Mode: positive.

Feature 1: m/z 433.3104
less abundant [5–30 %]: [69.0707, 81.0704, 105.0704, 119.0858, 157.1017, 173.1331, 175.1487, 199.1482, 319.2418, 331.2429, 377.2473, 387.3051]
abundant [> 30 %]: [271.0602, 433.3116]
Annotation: The ion is C30H41O2+. Collision energy 27.5.
Assigned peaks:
433.3116 C30H41O2+ (precursor)
387.3051 C29H39+
377.2473 C26H33O2+
331.2429 C25H31+
319.2418 C24H31+
199.1482 C15H19+
175.1487 C13H19+
173.1331 C13H17+
157.1017 C12H13+
119.0858 C9H11+
105.0704 C8H9+
81.0704 C6H9+
69.0707 C5H9+

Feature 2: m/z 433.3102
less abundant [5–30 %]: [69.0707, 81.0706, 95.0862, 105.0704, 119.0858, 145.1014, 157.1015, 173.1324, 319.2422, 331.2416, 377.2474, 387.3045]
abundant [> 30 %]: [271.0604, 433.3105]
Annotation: The ion is C30H41O2+. Collision energy 27.5.
Assigned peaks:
433.3105 C30H41O2+ (precursor)
387.3045 C29H39+
377.2474 C26H33O2+
331.2416 C25H31+
319.2422 C24H31+
173.1324 C13H17+
157.1015 C12H13+
145.1014 C11H13+
119.0858 C9H11+
105.0704 C8H9+
95.0862 C7H11+
81.0706 C6H9+
69.0707 C5H9+

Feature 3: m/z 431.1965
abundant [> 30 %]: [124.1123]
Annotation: Candidate ion formulas, none certain: C18H31N4O6S+, score 0.11. Small ions: 124.1123 C8H14N+. Collision energy 27.5.

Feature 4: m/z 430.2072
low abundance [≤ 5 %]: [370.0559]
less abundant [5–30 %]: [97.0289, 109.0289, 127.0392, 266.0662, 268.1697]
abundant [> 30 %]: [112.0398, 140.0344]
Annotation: Candidate ion formulas, none certain: C20H32NO9+, score 0.69. If right, neutral C20H28O9, [M+NH4]+. Under C20H32NO9+: fragment formulas: 268.1697 C18H22NO+, 127.0392 C6H7O3+, 109.0289 C6H5O2+, 97.0289 C5H5O2+. Collision energy 27.5.

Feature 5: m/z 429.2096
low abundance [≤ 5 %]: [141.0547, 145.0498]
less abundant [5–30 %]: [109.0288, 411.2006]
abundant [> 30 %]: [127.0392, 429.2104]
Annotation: Candidate ion formulas, none certain: C25H33O4S+, score 0.46; C19H34NaO9+, score 0.33. Small ions: 127.0392 C6H7O3+, 109.0288 C6H5O2+. Collision energy 27.5.

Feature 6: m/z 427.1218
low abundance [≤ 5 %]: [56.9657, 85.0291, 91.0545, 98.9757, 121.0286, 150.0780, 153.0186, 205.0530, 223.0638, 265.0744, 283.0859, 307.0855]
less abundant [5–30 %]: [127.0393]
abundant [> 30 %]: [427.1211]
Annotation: Small ions: 150.0780 C6H8N5+, 127.0393 C6H7O3+, 91.0545 C7H7+. Collision energy 27.5.

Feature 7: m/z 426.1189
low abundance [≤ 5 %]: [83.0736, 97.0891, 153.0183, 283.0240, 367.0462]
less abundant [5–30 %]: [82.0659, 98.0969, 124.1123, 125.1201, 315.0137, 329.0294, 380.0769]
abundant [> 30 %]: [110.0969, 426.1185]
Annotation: Candidate ion formulas, none certain: C22H20NO8+, score 0.87. Under C22H20NO8+: main product ions: 380.0769 C20H14NO7+, 367.0462 C19H11O8+, 329.0294 C16H9O8+, 153.0183 C7H5O4+, 110.0969 C7H12N+, 98.0969 C6H12N+, 82.0659 C5H8N+. Losses from the precursor: C2H6O to 380.0769. Collision energy 27.5.

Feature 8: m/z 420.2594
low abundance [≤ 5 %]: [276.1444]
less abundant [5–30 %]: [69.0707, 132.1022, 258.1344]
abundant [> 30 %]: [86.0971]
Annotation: Ion formula probably C20H38NO8+. Collision energy 27.5.
Assigned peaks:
276.1444 C12H22NO6+
258.1344 C12H20NO5+
132.1022 C6H14NO2+
86.0971 C5H12N+
69.0707 C5H9+

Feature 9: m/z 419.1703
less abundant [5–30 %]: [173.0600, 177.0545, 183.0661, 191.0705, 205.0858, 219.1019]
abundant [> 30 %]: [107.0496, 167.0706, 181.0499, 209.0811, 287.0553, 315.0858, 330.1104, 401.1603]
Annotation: Likely syringaresinol, COc1cc(C2OCC3C(c4cc(OC)c(O)c(OC)c4)OCC23)cc(OC)c1O or a close isomer (C22H26O8, [M+H]+). Collision energy 27.5.
Assigned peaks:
401.1603 C22H25O7+
330.1104 C18H18O6+•
287.0553 C15H11O6+
219.1019 C13H15O3+
209.0811 C11H13O4+
205.0858 C12H13O3+
191.0705 C11H11O3+
183.0661 C9H11O4+
181.0499 C9H9O4+
177.0545 C10H9O3+
173.0600 C11H9O2+
167.0706 C9H11O3+
107.0496 C7H7O+
Candidates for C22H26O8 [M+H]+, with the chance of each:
0.48 syringaresinol, COc1cc(C2OCC3C(c4cc(OC)c(O)c(OC)c4)OCC23)cc(OC)c1O
0.52 something else

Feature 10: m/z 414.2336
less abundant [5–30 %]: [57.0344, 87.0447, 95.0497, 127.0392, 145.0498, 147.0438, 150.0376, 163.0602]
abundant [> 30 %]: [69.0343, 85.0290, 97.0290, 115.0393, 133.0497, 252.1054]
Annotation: The ion is C17H36NO10+. Likely class: Fatty Acyls. Collision energy 27.5.
Assigned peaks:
163.0602 C6H11O5+
147.0438 C9H7O2+
145.0498 C6H9O4+
133.0497 C5H9O4+
127.0392 C6H7O3+
115.0393 C5H7O3+
97.0290 C5H5O2+
95.0497 C6H7O+
87.0447 C4H7O2+
85.0290 C4H5O2+
69.0343 C4H5O+
57.0344 C3H5O+

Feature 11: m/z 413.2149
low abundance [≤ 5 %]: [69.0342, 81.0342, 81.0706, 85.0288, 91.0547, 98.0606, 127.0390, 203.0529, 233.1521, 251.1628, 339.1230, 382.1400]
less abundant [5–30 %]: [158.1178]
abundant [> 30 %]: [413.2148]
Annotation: Losses from the precursor: C6H10O5 to 251.1628, C6H12O6 to 233.1521. Small ions: 158.1178 C8H16NO2+, 127.0390 C6H7O3+, 98.0606 C5H8NO+, 91.0547 C7H7+, 85.0288 C4H5O2+. Collision energy 27.5.

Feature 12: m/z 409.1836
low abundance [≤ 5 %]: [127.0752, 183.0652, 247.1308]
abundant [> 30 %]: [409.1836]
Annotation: Ion formula probably C19H30NaO8+. Collision energy 27.5.
Assigned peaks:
409.1836 C19H30NaO8+ (precursor)
247.1308 C13H20NaO3+
183.0652 C9H11O4+
127.0752 C7H11O2+

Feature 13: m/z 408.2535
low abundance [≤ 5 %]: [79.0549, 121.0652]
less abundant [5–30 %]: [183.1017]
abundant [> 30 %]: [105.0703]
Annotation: Ion formula probably C26H34NO3+. Collision energy 27.5.
Assigned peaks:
183.1017 C10H15O3+
121.0652 C8H9O+
105.0703 C8H9+
79.0549 C6H7+

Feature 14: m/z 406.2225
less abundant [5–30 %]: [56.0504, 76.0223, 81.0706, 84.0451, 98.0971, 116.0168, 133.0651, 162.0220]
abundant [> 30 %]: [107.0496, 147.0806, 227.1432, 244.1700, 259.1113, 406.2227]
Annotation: Ion C22H32NO6+, likely [M+H]+ of C22H31NO6; structure open. Collision energy 27.5.
Assigned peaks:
406.2227 C22H32NO6+ (precursor)
259.1113 C19H15O+
244.1700 C16H22NO+
227.1432 C16H19O+
147.0806 C10H11O+
133.0651 C9H9O+
107.0496 C7H7O+
98.0971 C6H12N+
84.0451 C4H6NO+
81.0706 C6H9+
56.0504 C3H6N+

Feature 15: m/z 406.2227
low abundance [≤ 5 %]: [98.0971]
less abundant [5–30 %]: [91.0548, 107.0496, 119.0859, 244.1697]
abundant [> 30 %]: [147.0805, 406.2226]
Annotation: Ion formula probably C22H32NO6+. Collision energy 27.5.
Assigned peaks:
406.2226 C22H32NO6+ (precursor)
244.1697 C16H22NO+
147.0805 C10H11O+
119.0859 C9H11+
107.0496 C7H7O+
98.0971 C6H12N+
91.0548 C7H7+

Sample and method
Source given for the study: Punica granatum
Acquired on: Q Exactive
Project: Reference metabolome of Punica granatum, several tissues, redundant spectra removed
